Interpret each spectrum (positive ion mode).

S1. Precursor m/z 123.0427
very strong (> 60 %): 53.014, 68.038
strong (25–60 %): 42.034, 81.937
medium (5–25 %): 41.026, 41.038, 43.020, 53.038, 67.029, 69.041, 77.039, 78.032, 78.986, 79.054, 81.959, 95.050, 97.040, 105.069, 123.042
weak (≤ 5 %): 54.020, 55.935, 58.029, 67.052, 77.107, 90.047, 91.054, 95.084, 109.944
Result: By mass alone: 79.054 C6H7+, 77.039 C6H5+, 67.029 C3H3N2+, 53.014 C2HN2+, 42.034 C2H4N+, 41.038 C3H5+.

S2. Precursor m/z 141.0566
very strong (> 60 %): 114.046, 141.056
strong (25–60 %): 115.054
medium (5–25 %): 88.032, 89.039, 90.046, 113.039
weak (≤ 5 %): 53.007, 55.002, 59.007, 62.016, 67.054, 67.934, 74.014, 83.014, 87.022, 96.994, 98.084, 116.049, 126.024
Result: Mass differences fit HCN to 114.046. By mass alone: 113.039 C9H5+, 89.039 C7H5+.

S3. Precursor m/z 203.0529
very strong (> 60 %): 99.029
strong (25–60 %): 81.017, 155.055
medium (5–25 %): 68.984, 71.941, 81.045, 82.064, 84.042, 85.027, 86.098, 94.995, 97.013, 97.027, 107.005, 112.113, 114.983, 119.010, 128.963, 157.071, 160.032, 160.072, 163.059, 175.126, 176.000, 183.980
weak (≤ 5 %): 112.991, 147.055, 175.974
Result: By mass alone: 81.045 C4H5N2+.

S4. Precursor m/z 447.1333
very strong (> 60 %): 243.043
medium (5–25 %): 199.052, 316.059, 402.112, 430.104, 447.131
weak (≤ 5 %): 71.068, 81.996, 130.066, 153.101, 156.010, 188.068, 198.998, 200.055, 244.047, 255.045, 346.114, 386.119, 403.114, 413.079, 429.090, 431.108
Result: Formula candidates: C20H23N4O6S+, score 0.70. The first would be C20H22N4O6S as [M+H]+. Under C20H23N4O6S+: assigned ions: 430.104 C20H20N3O6S+, 402.112 C19H20N3O5S+.

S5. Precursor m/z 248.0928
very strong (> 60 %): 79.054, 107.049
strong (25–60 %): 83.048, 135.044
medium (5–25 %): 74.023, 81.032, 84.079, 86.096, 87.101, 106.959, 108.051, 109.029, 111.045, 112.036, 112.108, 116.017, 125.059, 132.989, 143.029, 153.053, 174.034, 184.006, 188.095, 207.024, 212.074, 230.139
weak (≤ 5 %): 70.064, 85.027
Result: Tentative composition C10H18NO4S+. (p = 0.77).
Peaks: 212.074 C10H14NO2S+ loss of 2 H2O | 153.053 C8H9O3+ loss of C2H9NOS | 135.044 C8H7O2+ | 125.059 C7H9O2+ | 111.045 C6H7O2+ | 109.029 C6H5O2+ | 107.049 C7H7O+ | 85.027 C4H5O2+ | 83.048 C5H7O+ | 79.054 C6H7+

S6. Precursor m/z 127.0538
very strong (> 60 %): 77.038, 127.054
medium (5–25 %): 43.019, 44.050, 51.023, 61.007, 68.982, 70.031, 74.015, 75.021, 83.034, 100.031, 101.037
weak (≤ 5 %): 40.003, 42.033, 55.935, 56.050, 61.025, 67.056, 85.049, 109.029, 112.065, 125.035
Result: Formula candidates: C10H7+, score 0.85. Under C10H7+: fragments: 77.038 C6H5+, 51.023 C4H3+.

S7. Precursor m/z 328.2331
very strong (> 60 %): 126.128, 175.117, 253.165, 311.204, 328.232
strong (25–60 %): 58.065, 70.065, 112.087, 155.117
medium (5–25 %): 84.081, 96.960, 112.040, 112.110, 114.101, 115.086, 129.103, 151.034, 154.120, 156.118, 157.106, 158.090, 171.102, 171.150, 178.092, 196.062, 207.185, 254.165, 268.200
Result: Mass differences fit NH3 to 311.204. By mass alone: 171.150 C9H19N2O+, 129.103 C6H13N2O+, 126.128 C8H16N+, 115.086 C5H11N2O+, 114.101 C5H12N3+, 84.081 C5H10N+, 70.065 C4H8N+, 58.065 C3H8N+. Often a marker: 70.065 (proline immonium); isomers are possible.

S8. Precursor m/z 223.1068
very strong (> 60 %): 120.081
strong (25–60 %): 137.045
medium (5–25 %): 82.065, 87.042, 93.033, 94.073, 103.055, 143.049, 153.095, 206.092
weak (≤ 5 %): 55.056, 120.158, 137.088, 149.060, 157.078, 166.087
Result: [M+H]+ of C11H14N2O3; probably Glycyl-phenylalanine, NCC(=O)NC(Cc1ccccc1)C(=O)O or a near isomer. Likely class: Carboxylic acids and derivatives. (p = 0.89).
Ranked candidates for C11H14N2O3 [M+H]+: 89% Glycyl-phenylalanine, NCC(=O)NC(Cc1ccccc1)C(=O)O | 11% something else
Peaks: 143.049 C10H7O+ loss of CH8N2O2 | 120.081 C8H10N+ | 103.055 C8H7+ | 93.033 C6H5O+ | 82.065 C5H8N+

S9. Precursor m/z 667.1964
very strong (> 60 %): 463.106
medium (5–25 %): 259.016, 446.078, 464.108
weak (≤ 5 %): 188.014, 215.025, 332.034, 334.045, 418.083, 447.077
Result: Formula candidates: C29H35N2O16+, score 0.11.

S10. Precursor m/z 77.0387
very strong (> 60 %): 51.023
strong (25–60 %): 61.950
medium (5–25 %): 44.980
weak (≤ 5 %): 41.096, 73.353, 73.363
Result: Tentative composition C6H5+. (p = 0.77).
Peaks: 51.023 C4H3+ loss of C2H2

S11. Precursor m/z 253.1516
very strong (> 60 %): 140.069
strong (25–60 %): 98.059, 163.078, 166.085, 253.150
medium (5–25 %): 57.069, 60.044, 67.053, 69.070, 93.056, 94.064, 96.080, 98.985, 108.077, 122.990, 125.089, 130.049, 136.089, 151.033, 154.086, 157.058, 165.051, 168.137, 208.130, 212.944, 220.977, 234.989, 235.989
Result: Mass differences fit CH3NO to 208.130. By mass alone: 130.049 C5H8NO3+, 69.070 C5H9+, 60.044 C2H6NO+, 57.069 C4H9+.

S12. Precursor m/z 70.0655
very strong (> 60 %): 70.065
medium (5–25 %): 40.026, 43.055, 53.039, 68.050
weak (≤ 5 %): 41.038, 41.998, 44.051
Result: Ion C4H8N+, likely [M+H]+ of C4H7N; structure open. (p = 0.93).
Peaks: 70.065 C4H8N+ precursor | 53.039 C4H5+ loss of NH3 | 44.051 C2H6N+ loss of C2H2 | 43.055 C3H7+ loss of HCN | 41.038 C3H5+ loss of CH3N

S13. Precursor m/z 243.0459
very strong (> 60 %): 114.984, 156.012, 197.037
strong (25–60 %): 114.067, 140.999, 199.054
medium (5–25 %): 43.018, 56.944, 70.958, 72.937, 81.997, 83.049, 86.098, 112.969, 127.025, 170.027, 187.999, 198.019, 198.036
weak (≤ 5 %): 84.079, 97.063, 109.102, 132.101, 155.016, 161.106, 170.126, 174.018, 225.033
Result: Reads as iron adduct ion (FeC13H15O+). (p = 0.70).

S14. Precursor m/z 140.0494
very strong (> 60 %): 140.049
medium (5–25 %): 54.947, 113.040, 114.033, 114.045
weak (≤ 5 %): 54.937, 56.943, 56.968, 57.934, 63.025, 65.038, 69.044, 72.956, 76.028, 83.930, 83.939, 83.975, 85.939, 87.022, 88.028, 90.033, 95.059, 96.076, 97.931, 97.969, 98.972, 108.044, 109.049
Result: Ion C10H6N+, likely [M+H]+ of C10H5N; structure open.

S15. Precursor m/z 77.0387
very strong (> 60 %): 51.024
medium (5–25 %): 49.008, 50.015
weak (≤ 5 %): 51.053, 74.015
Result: Tentative composition C6H5+. (p = 0.78).
Peaks: 51.024 C4H3+ loss of C2H2 | 50.015 C4H2+• | 49.008 C4H+ loss of C2H4

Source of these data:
Sample origin: Homo sapiens
Instrument: 6545 Q-TOF LC/MS
Dataset: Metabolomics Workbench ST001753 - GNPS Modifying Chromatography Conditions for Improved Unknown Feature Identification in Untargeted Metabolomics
Tags: GNPS
